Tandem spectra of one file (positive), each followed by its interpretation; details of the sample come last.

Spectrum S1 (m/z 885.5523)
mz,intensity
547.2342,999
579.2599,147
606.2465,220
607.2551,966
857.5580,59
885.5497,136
Tentatively Pheophytin-b, C=Cc1c(C)c2cc3nc(c4c5[nH]c(cc6nc(cc1[nH]2)C(C=O)=C6CC)c(C)c5C(=O)C4C(=O)OC)C(CCC(=O)OCC=C(C)CCCC(C)CCCC(C)CCCC(C)C)C3C or a related isomer (C55H72N4O6, [M+H]+). Likely class: Tetrapyrroles and derivatives. Confidence 0.67. Observed at 441 s.
Ranked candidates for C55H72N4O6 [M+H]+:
  Pheophytin-b, C=Cc1c(C)c2cc3nc(c4c5[nH]c(cc6nc(cc1[nH]2)C(C=O)=C6CC)c(C)c5C(=O)C4C(=O)OC)C(CCC(=O)OCC=C(C)CCCC(C)CCCC(C)CCCC(C)C)C3C (0.67)
  not listed (0.33)
Peak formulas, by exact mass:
  885.5497: C55H73N4O6+ precursor
  857.5580: C54H73N4O5+ (CO lost)
  607.2551: C35H35N4O6+
  606.2465: C35H34N4O6+•
  579.2599: C34H35N4O5+
  547.2342: C33H31N4O4+

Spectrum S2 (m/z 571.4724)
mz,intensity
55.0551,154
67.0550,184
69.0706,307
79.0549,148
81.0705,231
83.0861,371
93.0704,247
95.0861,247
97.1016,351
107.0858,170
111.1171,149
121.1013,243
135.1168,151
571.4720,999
Best ion formula, uncertain: C37H63O4+. Observed at 436 s.
Peak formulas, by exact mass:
  571.4720: C37H63O4+ precursor
  135.1168: C10H15+
  121.1013: C9H13+
  111.1171: C8H15+
  107.0858: C8H11+
  97.1016: C7H13+
  95.0861: C7H11+
  93.0704: C7H9+
  83.0861: C6H11+
  81.0705: C6H9+
  79.0549: C6H7+
  69.0706: C5H9+
  67.0550: C5H7+
  55.0551: C4H7+

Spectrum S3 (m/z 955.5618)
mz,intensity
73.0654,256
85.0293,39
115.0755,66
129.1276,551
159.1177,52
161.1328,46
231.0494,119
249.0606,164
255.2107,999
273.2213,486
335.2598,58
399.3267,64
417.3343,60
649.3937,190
Low-mass fragments fit 159.1177 C12H15+, 129.1276 C8H17O+, 115.0755 C6H11O2+, 73.0654 C4H9O+. Observed at 438 s.

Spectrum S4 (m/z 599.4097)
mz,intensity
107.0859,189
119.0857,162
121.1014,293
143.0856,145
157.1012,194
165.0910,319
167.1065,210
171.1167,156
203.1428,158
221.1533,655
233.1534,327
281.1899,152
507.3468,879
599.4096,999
Best ion formula, uncertain: C40H55O4+. Confidence 0.79. Observed at 439 s.
Peak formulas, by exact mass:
  599.4096: C40H55O4+ precursor
  507.3468: C33H47O4+ (C7H8 lost)
  281.1899: C20H25O+
  233.1534: C15H21O2+
  221.1533: C14H21O2+
  203.1428: C14H19O+
  171.1167: C13H15+
  167.1065: C10H15O2+
  165.0910: C10H13O2+
  157.1012: C12H13+
  143.0856: C11H11+
  121.1014: C9H13+
  119.0857: C9H11+
  107.0859: C8H11+

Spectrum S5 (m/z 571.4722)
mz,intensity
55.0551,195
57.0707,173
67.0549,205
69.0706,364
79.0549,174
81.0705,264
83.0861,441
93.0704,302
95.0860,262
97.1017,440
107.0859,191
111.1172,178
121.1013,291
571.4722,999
Best ion formula, uncertain: C37H63O4+. Observed at 448 s.
Peak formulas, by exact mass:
  571.4722: C37H63O4+ precursor
  121.1013: C9H13+
  111.1172: C8H15+
  107.0859: C8H11+
  97.1017: C7H13+
  95.0860: C7H11+
  93.0704: C7H9+
  83.0861: C6H11+
  81.0705: C6H9+
  79.0549: C6H7+
  69.0706: C5H9+
  67.0549: C5H7+
  57.0707: C4H9+
  55.0551: C4H7+

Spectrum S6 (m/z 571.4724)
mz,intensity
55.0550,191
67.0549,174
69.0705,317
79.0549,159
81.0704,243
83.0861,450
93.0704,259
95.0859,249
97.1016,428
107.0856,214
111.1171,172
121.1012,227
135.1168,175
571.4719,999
Best ion formula, uncertain: C37H63O4+. Observed at 433 s.
Peak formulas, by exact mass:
  571.4719: C37H63O4+ precursor
  135.1168: C10H15+
  121.1012: C9H13+
  111.1171: C8H15+
  107.0856: C8H11+
  97.1016: C7H13+
  95.0859: C7H11+
  93.0704: C7H9+
  83.0861: C6H11+
  81.0704: C6H9+
  79.0549: C6H7+
  69.0705: C5H9+
  67.0549: C5H7+
  55.0550: C4H7+

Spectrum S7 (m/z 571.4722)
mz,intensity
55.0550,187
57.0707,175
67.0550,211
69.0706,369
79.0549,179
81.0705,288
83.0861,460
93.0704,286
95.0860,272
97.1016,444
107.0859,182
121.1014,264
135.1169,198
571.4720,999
Best ion formula, uncertain: C37H63O4+. Observed at 440 s.
Peak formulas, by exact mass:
  571.4720: C37H63O4+ precursor
  135.1169: C10H15+
  121.1014: C9H13+
  107.0859: C8H11+
  97.1016: C7H13+
  95.0860: C7H11+
  93.0704: C7H9+
  83.0861: C6H11+
  81.0705: C6H9+
  79.0549: C6H7+
  69.0706: C5H9+
  67.0550: C5H7+
  57.0707: C4H9+
  55.0550: C4H7+

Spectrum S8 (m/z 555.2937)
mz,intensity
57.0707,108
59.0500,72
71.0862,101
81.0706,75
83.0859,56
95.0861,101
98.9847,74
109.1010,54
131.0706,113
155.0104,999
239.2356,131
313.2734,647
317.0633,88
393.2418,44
Tentatively the lipid LPI 16:0 (C25H49O12P, [M+H-H2O]+). Confidence 0.68. Observed at 427 s.
Peak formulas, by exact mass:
  393.2418: C19H38O6P+
  317.0633: C9H18O10P+
  313.2734: C19H37O3+
  155.0104: C3H8O5P+
  131.0706: C6H11O3+
  109.1010: C8H13+
  98.9847: H4O4P+
  95.0861: C7H11+
  83.0859: C6H11+
  81.0706: C6H9+
  71.0862: C5H11+
  59.0500: C3H7O+
  57.0707: C4H9+

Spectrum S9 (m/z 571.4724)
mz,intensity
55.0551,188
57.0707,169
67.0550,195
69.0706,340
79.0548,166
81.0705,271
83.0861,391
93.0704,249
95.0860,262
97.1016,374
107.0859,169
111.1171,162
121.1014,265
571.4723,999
Best ion formula, uncertain: C37H63O4+. Observed at 441 s.
Peak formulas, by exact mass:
  571.4723: C37H63O4+ precursor
  121.1014: C9H13+
  111.1171: C8H15+
  107.0859: C8H11+
  97.1016: C7H13+
  95.0860: C7H11+
  93.0704: C7H9+
  83.0861: C6H11+
  81.0705: C6H9+
  79.0548: C6H7+
  69.0706: C5H9+
  67.0550: C5H7+
  57.0707: C4H9+
  55.0551: C4H7+

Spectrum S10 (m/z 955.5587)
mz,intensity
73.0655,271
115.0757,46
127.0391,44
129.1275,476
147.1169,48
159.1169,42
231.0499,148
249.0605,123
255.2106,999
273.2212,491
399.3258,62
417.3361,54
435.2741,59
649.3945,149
Low-mass fragments fit 129.1275 C8H17O+, 73.0655 C4H9O+. Observed at 437 s.

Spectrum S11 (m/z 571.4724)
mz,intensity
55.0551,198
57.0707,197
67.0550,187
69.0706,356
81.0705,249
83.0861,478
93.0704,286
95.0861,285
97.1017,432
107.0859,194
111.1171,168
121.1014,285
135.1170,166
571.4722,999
Best ion formula, uncertain: C37H63O4+. Observed at 442 s.
Peak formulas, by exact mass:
  571.4722: C37H63O4+ precursor
  135.1170: C10H15+
  121.1014: C9H13+
  111.1171: C8H15+
  107.0859: C8H11+
  97.1017: C7H13+
  95.0861: C7H11+
  93.0704: C7H9+
  83.0861: C6H11+
  81.0705: C6H9+
  69.0706: C5H9+
  67.0550: C5H7+
  57.0707: C4H9+
  55.0551: C4H7+

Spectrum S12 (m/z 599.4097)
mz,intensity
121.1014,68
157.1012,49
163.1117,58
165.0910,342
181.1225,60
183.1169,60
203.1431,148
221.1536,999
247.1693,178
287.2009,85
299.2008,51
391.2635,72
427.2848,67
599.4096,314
Best ion formula, uncertain: C40H55O4+. Confidence 0.81. Observed at 446 s.
Peak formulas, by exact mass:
  599.4096: C40H55O4+ precursor
  427.2848: C27H39O4+
  391.2635: C27H35O2+
  299.2008: C20H27O2+
  287.2009: C19H27O2+
  247.1693: C16H23O2+
  221.1536: C14H21O2+
  203.1431: C14H19O+
  183.1169: C14H15+
  181.1225: C11H17O2+
  165.0910: C10H13O2+
  163.1117: C11H15O+
  157.1012: C12H13+
  121.1014: C9H13+

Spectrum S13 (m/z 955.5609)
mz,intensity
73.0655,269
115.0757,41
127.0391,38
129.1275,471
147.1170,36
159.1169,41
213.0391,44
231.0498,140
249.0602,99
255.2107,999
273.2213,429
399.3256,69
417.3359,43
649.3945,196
Low-mass fragments fit 129.1275 C8H17O+, 73.0655 C4H9O+. Observed at 434 s.

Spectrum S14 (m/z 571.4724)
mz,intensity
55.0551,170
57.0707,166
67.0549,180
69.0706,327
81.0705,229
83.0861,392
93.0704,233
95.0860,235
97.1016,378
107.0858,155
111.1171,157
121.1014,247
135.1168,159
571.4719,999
Best ion formula, uncertain: C37H63O4+. Observed at 443 s.
Peak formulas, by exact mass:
  571.4719: C37H63O4+ precursor
  135.1168: C10H15+
  121.1014: C9H13+
  111.1171: C8H15+
  107.0858: C8H11+
  97.1016: C7H13+
  95.0860: C7H11+
  93.0704: C7H9+
  83.0861: C6H11+
  81.0705: C6H9+
  69.0706: C5H9+
  67.0549: C5H7+
  57.0707: C4H9+
  55.0551: C4H7+

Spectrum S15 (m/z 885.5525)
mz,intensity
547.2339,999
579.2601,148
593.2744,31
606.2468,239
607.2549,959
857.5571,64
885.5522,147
Tentatively Pheophytin-b, C=Cc1c(C)c2cc3nc(c4c5[nH]c(cc6nc(cc1[nH]2)C(C=O)=C6CC)c(C)c5C(=O)C4C(=O)OC)C(CCC(=O)OCC=C(C)CCCC(C)CCCC(C)CCCC(C)C)C3C or a related isomer (C55H72N4O6, [M+H]+). Likely class: Tetrapyrroles and derivatives. Confidence 0.67. Observed at 445 s.
Ranked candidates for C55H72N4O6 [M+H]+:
  Pheophytin-b, C=Cc1c(C)c2cc3nc(c4c5[nH]c(cc6nc(cc1[nH]2)C(C=O)=C6CC)c(C)c5C(=O)C4C(=O)OC)C(CCC(=O)OCC=C(C)CCCC(C)CCCC(C)CCCC(C)C)C3C (0.67)
  not listed (0.33)
Peak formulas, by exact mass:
  885.5522: C55H73N4O6+ precursor
  857.5571: C54H73N4O5+ (CO lost)
  607.2549: C35H35N4O6+
  606.2468: C35H34N4O6+•
  579.2601: C34H35N4O5+
  547.2339: C33H31N4O4+

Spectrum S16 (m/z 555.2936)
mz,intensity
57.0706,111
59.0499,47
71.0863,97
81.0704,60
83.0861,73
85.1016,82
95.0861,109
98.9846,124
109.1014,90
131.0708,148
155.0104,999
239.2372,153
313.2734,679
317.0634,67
Tentatively the lipid LPI 16:0 (C25H49O12P, [M+H-H2O]+). Confidence 0.68. Observed at 429 s.
Peak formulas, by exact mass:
  317.0634: C9H18O10P+
  313.2734: C19H37O3+
  239.2372: C16H31O+
  155.0104: C3H8O5P+
  131.0708: C6H11O3+
  109.1014: C8H13+
  98.9846: H4O4P+
  95.0861: C7H11+
  85.1016: C6H13+
  83.0861: C6H11+
  81.0704: C6H9+
  71.0863: C5H11+
  59.0499: C3H7O+
  57.0706: C4H9+

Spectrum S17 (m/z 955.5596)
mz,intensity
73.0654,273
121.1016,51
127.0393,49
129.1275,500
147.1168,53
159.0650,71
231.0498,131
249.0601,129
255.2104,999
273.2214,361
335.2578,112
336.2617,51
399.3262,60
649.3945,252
Low-mass fragments fit 147.1168 C11H15+, 129.1275 C8H17O+, 121.1016 C9H13+, 73.0654 C4H9O+. Observed at 432 s.

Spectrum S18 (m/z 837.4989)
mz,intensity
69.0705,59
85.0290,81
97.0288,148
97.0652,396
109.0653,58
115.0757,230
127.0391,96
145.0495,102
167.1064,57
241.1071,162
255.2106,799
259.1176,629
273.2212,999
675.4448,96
Best ion formula, uncertain: C45H73O14+. Confidence 0.79. Observed at 436 s.
Peak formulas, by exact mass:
  675.4448: C39H63O9+
  273.2212: C19H29O+
  259.1176: C12H19O6+
  255.2106: C19H27+
  241.1071: C12H17O5+
  167.1064: C10H15O2+
  145.0495: C6H9O4+
  115.0757: C6H11O2+
  109.0653: C7H9O+
  97.0652: C6H9O+
  97.0288: C5H5O2+
  85.0290: C4H5O2+
  69.0705: C5H9+

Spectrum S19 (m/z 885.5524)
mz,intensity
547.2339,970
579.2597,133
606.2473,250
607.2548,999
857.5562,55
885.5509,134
Tentatively Pheophytin-b, C=Cc1c(C)c2cc3nc(c4c5[nH]c(cc6nc(cc1[nH]2)C(C=O)=C6CC)c(C)c5C(=O)C4C(=O)OC)C(CCC(=O)OCC=C(C)CCCC(C)CCCC(C)CCCC(C)C)C3C or a related isomer (C55H72N4O6, [M+H]+). Likely class: Tetrapyrroles and derivatives. Confidence 0.67. Observed at 448 s.
Ranked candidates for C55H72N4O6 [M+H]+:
  Pheophytin-b, C=Cc1c(C)c2cc3nc(c4c5[nH]c(cc6nc(cc1[nH]2)C(C=O)=C6CC)c(C)c5C(=O)C4C(=O)OC)C(CCC(=O)OCC=C(C)CCCC(C)CCCC(C)CCCC(C)C)C3C (0.67)
  not listed (0.33)
Peak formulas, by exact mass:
  885.5509: C55H73N4O6+ precursor
  857.5562: C54H73N4O5+ (CO lost)
  607.2548: C35H35N4O6+
  606.2473: C35H34N4O6+•
  579.2597: C34H35N4O5+
  547.2339: C33H31N4O4+

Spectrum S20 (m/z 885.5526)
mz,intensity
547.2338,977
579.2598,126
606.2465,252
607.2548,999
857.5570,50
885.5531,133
Tentatively Pheophytin-b, C=Cc1c(C)c2cc3nc(c4c5[nH]c(cc6nc(cc1[nH]2)C(C=O)=C6CC)c(C)c5C(=O)C4C(=O)OC)C(CCC(=O)OCC=C(C)CCCC(C)CCCC(C)CCCC(C)C)C3C or a related isomer (C55H72N4O6, [M+H]+). Likely class: Tetrapyrroles and derivatives. Confidence 0.67. Observed at 444 s.
Ranked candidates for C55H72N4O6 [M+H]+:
  Pheophytin-b, C=Cc1c(C)c2cc3nc(c4c5[nH]c(cc6nc(cc1[nH]2)C(C=O)=C6CC)c(C)c5C(=O)C4C(=O)OC)C(CCC(=O)OCC=C(C)CCCC(C)CCCC(C)CCCC(C)C)C3C (0.67)
  not listed (0.33)
Peak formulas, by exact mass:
  885.5531: C55H73N4O6+ precursor
  857.5570: C54H73N4O5+ (CO lost)
  607.2548: C35H35N4O6+
  606.2465: C35H34N4O6+•
  579.2598: C34H35N4O5+
  547.2338: C33H31N4O4+

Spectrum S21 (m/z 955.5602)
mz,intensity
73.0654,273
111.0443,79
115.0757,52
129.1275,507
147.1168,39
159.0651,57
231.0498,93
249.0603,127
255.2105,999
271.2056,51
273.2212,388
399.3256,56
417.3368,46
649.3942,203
Low-mass fragments fit 129.1275 C8H17O+, 115.0757 C6H11O2+, 111.0443 C6H7O2+, 73.0654 C4H9O+. Observed at 433 s.

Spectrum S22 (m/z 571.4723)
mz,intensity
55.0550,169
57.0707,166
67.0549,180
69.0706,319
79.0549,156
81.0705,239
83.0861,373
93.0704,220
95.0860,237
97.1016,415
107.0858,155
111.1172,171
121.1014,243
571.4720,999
Best ion formula, uncertain: C37H63O4+. Observed at 446 s.
Peak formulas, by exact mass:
  571.4720: C37H63O4+ precursor
  121.1014: C9H13+
  111.1172: C8H15+
  107.0858: C8H11+
  97.1016: C7H13+
  95.0860: C7H11+
  93.0704: C7H9+
  83.0861: C6H11+
  81.0705: C6H9+
  79.0549: C6H7+
  69.0706: C5H9+
  67.0549: C5H7+
  57.0707: C4H9+
  55.0550: C4H7+

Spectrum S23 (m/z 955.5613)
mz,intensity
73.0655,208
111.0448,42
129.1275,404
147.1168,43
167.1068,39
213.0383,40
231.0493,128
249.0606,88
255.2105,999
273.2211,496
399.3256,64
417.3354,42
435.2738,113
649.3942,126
Low-mass fragments fit 129.1275 C8H17O+, 73.0655 C4H9O+. Observed at 435 s.

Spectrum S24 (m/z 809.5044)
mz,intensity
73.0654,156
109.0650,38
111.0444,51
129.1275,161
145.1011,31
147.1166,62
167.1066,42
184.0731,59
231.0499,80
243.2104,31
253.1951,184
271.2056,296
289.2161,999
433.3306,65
Low-mass fragments fit 147.1166 C11H15+, 129.1275 C8H17O+, 111.0444 C6H7O2+, 73.0654 C4H9O+. Observed at 438 s.

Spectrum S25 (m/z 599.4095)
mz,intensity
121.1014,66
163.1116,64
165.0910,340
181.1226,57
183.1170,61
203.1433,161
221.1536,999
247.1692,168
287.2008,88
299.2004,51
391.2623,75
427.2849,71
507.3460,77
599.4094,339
Best ion formula, uncertain: C40H55O4+. Confidence 0.81. Observed at 448 s.
Peak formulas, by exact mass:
  599.4094: C40H55O4+ precursor
  507.3460: C33H47O4+ (C7H8 lost)
  427.2849: C27H39O4+
  391.2623: C27H35O2+
  299.2004: C20H27O2+
  287.2008: C19H27O2+
  247.1692: C16H23O2+
  221.1536: C14H21O2+
  203.1433: C14H19O+
  183.1170: C14H15+
  181.1226: C11H17O2+
  165.0910: C10H13O2+
  163.1116: C11H15O+
  121.1014: C9H13+

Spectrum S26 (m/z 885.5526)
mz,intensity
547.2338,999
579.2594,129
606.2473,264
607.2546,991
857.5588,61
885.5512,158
Tentatively Pheophytin-b, C=Cc1c(C)c2cc3nc(c4c5[nH]c(cc6nc(cc1[nH]2)C(C=O)=C6CC)c(C)c5C(=O)C4C(=O)OC)C(CCC(=O)OCC=C(C)CCCC(C)CCCC(C)CCCC(C)C)C3C or a related isomer (C55H72N4O6, [M+H]+). Likely class: Tetrapyrroles and derivatives. Confidence 0.67. Observed at 447 s.
Ranked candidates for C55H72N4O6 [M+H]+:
  Pheophytin-b, C=Cc1c(C)c2cc3nc(c4c5[nH]c(cc6nc(cc1[nH]2)C(C=O)=C6CC)c(C)c5C(=O)C4C(=O)OC)C(CCC(=O)OCC=C(C)CCCC(C)CCCC(C)CCCC(C)C)C3C (0.67)
  not listed (0.33)
Peak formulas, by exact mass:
  885.5512: C55H73N4O6+ precursor
  857.5588: C54H73N4O5+ (CO lost)
  607.2546: C35H35N4O6+
  606.2473: C35H34N4O6+•
  579.2594: C34H35N4O5+
  547.2338: C33H31N4O4+

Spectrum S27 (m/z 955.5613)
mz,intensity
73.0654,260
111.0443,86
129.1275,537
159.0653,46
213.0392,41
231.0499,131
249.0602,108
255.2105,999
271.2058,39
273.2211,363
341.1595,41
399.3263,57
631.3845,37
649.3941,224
Low-mass fragments fit 129.1275 C8H17O+, 111.0443 C6H7O2+, 73.0654 C4H9O+. Observed at 430 s.

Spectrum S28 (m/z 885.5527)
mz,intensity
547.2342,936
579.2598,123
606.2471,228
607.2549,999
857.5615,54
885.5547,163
Tentatively Pheophytin-b, C=Cc1c(C)c2cc3nc(c4c5[nH]c(cc6nc(cc1[nH]2)C(C=O)=C6CC)c(C)c5C(=O)C4C(=O)OC)C(CCC(=O)OCC=C(C)CCCC(C)CCCC(C)CCCC(C)C)C3C or a related isomer (C55H72N4O6, [M+H]+). Likely class: Tetrapyrroles and derivatives. Confidence 0.67. Observed at 443 s.
Ranked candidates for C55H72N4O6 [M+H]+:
  Pheophytin-b, C=Cc1c(C)c2cc3nc(c4c5[nH]c(cc6nc(cc1[nH]2)C(C=O)=C6CC)c(C)c5C(=O)C4C(=O)OC)C(CCC(=O)OCC=C(C)CCCC(C)CCCC(C)CCCC(C)C)C3C (0.67)
  not listed (0.33)
Peak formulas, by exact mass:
  885.5547: C55H73N4O6+ precursor
  857.5615: C54H73N4O5+ (CO lost)
  607.2549: C35H35N4O6+
  606.2471: C35H34N4O6+•
  579.2598: C34H35N4O5+
  547.2342: C33H31N4O4+

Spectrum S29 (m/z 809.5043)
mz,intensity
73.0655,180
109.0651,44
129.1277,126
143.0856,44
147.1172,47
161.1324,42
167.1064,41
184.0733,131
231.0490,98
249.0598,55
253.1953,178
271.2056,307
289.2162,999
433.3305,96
Low-mass fragments fit 129.1277 C8H17O+, 73.0655 C4H9O+. Observed at 440 s.

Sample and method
Species: Cordyline fruticosa
Instrument: Orbitrap Fusion
Material: leaf
Setting: botanical garden, adult live plants
Project: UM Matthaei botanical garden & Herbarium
